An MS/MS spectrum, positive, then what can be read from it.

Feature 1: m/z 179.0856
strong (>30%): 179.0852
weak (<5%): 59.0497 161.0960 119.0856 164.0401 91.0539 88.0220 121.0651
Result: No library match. No formula scored well. Losses from the precursor: C3H9NO2 to 88.0220. Low-mass fragments fit 59.0497 C3H7O+. Elutes at 7.2 min.

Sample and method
Mass spectrometer: Q Exactive HF
Preparation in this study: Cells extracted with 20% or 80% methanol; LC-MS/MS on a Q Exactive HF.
Run type: pooled QC
Title: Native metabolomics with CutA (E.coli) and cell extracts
